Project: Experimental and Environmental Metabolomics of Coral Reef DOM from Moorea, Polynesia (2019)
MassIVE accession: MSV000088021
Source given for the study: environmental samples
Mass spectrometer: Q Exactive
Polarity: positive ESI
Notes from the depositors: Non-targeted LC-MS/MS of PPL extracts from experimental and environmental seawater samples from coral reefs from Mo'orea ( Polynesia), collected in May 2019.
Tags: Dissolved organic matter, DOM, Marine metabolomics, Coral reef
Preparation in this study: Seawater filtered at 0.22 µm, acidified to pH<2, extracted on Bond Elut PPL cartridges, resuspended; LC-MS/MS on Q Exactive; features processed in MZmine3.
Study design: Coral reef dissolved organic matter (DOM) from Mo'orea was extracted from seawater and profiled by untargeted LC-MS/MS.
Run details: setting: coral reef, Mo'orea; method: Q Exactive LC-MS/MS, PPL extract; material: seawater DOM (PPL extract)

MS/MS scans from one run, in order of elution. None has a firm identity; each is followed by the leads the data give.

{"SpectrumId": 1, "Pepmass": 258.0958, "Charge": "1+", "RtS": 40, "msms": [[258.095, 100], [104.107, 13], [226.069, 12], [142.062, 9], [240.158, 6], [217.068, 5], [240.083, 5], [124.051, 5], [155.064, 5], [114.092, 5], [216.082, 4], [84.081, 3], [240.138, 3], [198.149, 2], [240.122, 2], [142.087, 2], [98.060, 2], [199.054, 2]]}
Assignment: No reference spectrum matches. Formula: undetermined. Neutral losses: CH4O to 226.069. Low-mass fragments fit 142.087 C7H12NO2+, 142.062 C5H8N3O2+, 124.051 C5H6N3O+, 114.092 C6H12NO+, 104.107 C5H14NO+, 98.060 C5H8NO+, 84.081 C5H10N+.

{"SpectrumId": 2, "Pepmass": 433.2215, "RtS": 474, "msms": [[229.135, 100], [247.145, 36], [109.065, 32, "C7H9O+"], [107.086, 30, "C8H11+"], [93.070, 27, "C7H9+"], [133.101, 27, "C10H13+"], [192.138, 26], [135.081, 26, "C9H11O+"], [119.086, 26, "C9H11+"], [95.086, 25, "C7H11+"], [81.070, 24, "C6H9+"], [105.070, 23, "C8H9+"], [433.227, 22, "precursor"], [145.101, 22, "C11H13+"], [123.081, 21, "C8H11O+"], [121.065, 19, "C8H9O+"], [95.049, 19, "C6H7O+"], [171.116, 19, "C13H15+"]]}
Assignment: Best ion formula, uncertain: C24H33O7+.

{"SpectrumId": 3, "Pepmass": 317.2324, "Charge": "1+", "RtS": 613, "msms": [[117.055, 100, "C5H9O3+"], [99.081, 98, "C6H11O+"], [183.174, 85, "C12H23O+"], [95.086, 38, "C7H11+"], [109.101, 32, "C8H13+"], [299.201, 24], [81.070, 24, "C6H9+"], [103.039, 20, "C4H7O3+"], [135.065, 19, "C5H11O4+"], [107.086, 13, "C8H11+"], [119.086, 12, "C9H11+"], [83.086, 12, "C6H11+"], [268.199, 11], [145.101, 11, "C11H13+"], [271.206, 11], [93.070, 11, "C7H9+"], [121.101, 11, "C9H13+"], [133.101, 11, "C10H13+"]]}
Assignment: Best ion formula, uncertain: C17H33O5+.

{"SpectrumId": 4, "Pepmass": 183.1744, "Charge": "1+", "RtS": 624, "msms": [[183.174, 100, "precursor"], [81.070, 53, "C6H9+"], [95.086, 44, "C7H11+"], [109.101, 33, "C8H13+"], [127.112, 31, "C8H15O+"], [123.080, 28], [123.117, 21, "C9H15+"], [137.133, 19, "C10H17+"], [85.065, 17, "C5H9O+"], [113.964, 17], [109.065, 13], [105.070, 12], [165.091, 10], [98.984, 10], [168.093, 9], [107.086, 9], [93.070, 9, "C7H9+"], [155.086, 8]]}
Assignment: Best ion formula, uncertain: C12H23O+. This spectrum alone may not be enough to confirm it.
Chance of each structure for C12H22O [M+H]+: 2-methylundec-2-en-4-one, CCCCCCCC(=O)C=C(C)C 13%; 3-methylundec-2-en-4-one, CC=C(C)C(=O)CCCCCCC 3%; something else 84%

{"SpectrumId": 5, "Pepmass": 383.2792, "Charge": "1+", "RtS": 630, "msms": [[121.065, 100, "C8H9O+"], [271.154, 71, "C14H23O5+ from *c1ccc(OCCOCCOCCOCCO)cc1"], [89.060, 60], [165.091, 55, "C10H13O2+"], [133.086, 30], [93.070, 14, "C7H9+"], [209.117, 14, "C12H17O3+"], [147.080, 9, "C10H11O+"], [233.190, 9, "C16H25O+ from *CCOc1ccc(C(C)(C)CC(C)(C)C)cc1"], [277.216, 7, "C18H29O2+ from *CCOCCOc1ccc(C(C)(C)CC(C)(C)C)cc1"], [177.112, 6], [183.102, 5, "C10H15O3+"], [95.049, 5, "C6H7O+"], [91.054, 4], [119.049, 3], [227.127, 3], [119.086, 3], [107.086, 3]]}
Assignment: [M+H]+ of C22H38O5, probably Triton X-45(n=4), CC(C)(C)CC(C)(C)c1ccc(OCCOCCOCCOCCO)cc1.
Chance of each structure for C22H38O5 [M+H]+: Triton X-45(n=4), CC(C)(C)CC(C)(C)c1ccc(OCCOCCOCCOCCO)cc1 76%; something else 24%

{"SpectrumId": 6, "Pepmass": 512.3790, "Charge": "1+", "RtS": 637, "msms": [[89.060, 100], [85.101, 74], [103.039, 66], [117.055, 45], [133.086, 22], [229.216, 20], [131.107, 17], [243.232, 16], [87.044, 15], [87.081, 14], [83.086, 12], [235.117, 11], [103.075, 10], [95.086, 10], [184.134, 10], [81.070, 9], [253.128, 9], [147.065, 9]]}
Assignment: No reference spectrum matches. Candidate ion formulas, none certain: C25H54NO9+ (96% of fragment height). Low-mass fragments fit 147.065 C6H11O4+, 133.086 C6H13O3+, 131.107 C7H15O2+, 117.055 C5H9O3+, 103.075 C5H11O2+, 103.039 C4H7O3+, 95.086 C7H11+, 89.060 C4H9O2+, 87.081 C5H11O+, 87.044 C4H7O2+, 85.101 C6H13+, 83.086 C6H11+, 81.070 C6H9+.

{"SpectrumId": 7, "Pepmass": 480.3898, "RtS": 673, "msms": [[480.390, 100, "precursor"], [117.055, 44, "C5H9O3+"], [89.060, 10], [299.063, 9], [267.145, 8, "C11H23O7+"], [161.081, 6, "C7H13O4+"], [223.064, 6], [85.101, 6, "C6H13+"], [133.086, 5], [87.044, 5, "C4H7O2+"], [95.086, 5, "C7H11+"], [119.086, 5, "C9H11+"], [225.043, 4], [435.331, 4, "C23H47O7+"], [257.249, 4, "C16H33O2+"], [109.101, 4, "C8H13+"], [81.070, 3, "C6H9+"], [103.075, 3, "C5H11O2+"]]}
Assignment: Best ion formula, uncertain: C25H54NO7+. This ion alone may not settle the call.

{"SpectrumId": 8, "Pepmass": 466.3744, "Charge": "1+", "RtS": 682, "msms": [[89.060, 100], [117.055, 92, "C5H9O3+"], [85.101, 65, "C6H13+"], [131.107, 21, "C7H15O2+"], [257.248, 17, "C16H33O2+"], [131.070, 16, "C6H11O3+"], [87.044, 15, "C4H7O2+"], [97.101, 15, "C7H13+"], [133.086, 15], [87.081, 13, "C5H11O+"], [271.263, 13, "C17H35O2+"], [255.233, 10, "C16H31O2+"], [111.117, 10, "C8H15+"], [213.221, 9, "C14H29O+"], [466.380, 9], [315.290, 9, "C19H39O3+"], [83.086, 8, "C6H11+"], [103.076, 8, "C5H11O2+"]]}
Assignment: [M+NH4]+ of C24H48O7; a weak lead is CCCCCCCCCCCCCOCCOCCOCCOCCOCC(=O)OC or something close to it.
Chance of each structure for C24H48O7 [M+NH4]+: CCCCCCCCCCCCCOCCOCCOCCOCCOCC(=O)OC 29%; something else 71%
